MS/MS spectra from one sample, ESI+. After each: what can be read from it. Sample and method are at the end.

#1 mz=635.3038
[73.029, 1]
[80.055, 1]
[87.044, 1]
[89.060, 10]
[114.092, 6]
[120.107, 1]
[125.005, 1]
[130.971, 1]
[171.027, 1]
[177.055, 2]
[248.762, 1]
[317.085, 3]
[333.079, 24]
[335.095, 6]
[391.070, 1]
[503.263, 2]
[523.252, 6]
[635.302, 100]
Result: Low-mass fragments fit 114.092 C6H12NO+, 89.060 C4H9O2+, 87.044 C4H7O2+, 73.029 C3H5O2+. Possible markers: 89.060 (polyethylene glycol unit). RT 3.2 min.

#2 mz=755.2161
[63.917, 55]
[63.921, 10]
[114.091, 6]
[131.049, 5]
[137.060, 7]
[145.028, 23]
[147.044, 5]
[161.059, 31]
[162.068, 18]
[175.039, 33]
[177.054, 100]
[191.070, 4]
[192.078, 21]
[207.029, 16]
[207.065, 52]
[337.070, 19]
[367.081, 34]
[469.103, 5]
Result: Low-mass fragments fit 137.060 C8H9O2+, 114.091 C6H12NO+. RT 3.2 min.

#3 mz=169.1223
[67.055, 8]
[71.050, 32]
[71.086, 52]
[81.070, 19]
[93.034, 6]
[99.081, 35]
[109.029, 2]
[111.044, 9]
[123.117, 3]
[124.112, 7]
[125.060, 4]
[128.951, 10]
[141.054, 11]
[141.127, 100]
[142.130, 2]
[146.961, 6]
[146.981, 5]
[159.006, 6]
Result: Low-mass fragments fit 141.127 C9H17O+, 124.112 C8H14N+, 111.044 C6H7O2+, 99.081 C6H11O+, 81.070 C6H9+, 71.086 C5H11+, 71.050 C4H7O+. RT 3.1 min.

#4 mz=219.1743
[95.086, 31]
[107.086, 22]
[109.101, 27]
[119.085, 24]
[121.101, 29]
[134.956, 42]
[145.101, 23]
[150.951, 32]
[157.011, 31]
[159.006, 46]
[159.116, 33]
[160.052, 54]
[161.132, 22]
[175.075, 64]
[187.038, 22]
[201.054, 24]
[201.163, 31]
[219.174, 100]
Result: Low-mass fragments fit 145.101 C11H13+, 119.085 C9H11+, 109.101 C8H13+, 107.086 C8H11+, 95.086 C7H11+. RT 3.1 min.

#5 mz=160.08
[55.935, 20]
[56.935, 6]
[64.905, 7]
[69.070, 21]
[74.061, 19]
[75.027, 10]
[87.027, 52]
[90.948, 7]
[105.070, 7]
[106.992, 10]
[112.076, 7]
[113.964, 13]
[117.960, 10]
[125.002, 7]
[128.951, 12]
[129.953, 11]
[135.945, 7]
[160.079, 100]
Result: Low-mass fragments fit 112.076 C6H10NO+, 74.061 C3H8NO+, 69.070 C5H9+. RT 3.3 min.

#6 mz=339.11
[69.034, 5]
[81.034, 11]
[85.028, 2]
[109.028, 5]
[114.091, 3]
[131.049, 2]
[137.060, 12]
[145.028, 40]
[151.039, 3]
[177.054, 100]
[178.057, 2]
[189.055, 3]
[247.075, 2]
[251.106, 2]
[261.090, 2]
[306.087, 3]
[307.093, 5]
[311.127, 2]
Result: Low-mass fragments fit 81.034 C5H5O+, 69.034 C4H5O+. RT 3.0 min.

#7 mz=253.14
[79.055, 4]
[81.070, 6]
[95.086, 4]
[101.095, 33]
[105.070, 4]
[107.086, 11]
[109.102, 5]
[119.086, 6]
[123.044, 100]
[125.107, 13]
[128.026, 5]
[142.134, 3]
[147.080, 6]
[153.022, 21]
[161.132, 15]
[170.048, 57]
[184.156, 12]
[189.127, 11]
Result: Low-mass fragments fit 81.070 C6H9+. RT 3.1 min.

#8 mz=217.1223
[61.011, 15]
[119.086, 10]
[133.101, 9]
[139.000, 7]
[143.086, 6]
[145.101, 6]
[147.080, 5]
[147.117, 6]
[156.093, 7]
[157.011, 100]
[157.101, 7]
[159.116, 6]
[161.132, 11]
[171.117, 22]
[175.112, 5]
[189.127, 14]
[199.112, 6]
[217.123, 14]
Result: Low-mass fragments fit 147.117 C11H15+, 147.080 C10H11O+, 143.086 C11H11+, 133.101 C10H13+, 119.086 C9H11+. RT 3.3 min.

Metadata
Organism or sample type: Euphorbiaceae
Acquired on: Q-Exactive Plus
Preparation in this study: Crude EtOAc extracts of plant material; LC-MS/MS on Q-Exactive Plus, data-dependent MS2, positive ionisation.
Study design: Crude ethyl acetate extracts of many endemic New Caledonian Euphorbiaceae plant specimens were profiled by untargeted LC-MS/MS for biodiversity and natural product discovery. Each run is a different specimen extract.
This injection: extract: ethyl acetate; method: Q-Exactive Plus, ddMS2, positive mode; material: plant crude extract; setting: New Caledonia
Dataset: New Caledonian Euphorbiaceae part2
MassIVE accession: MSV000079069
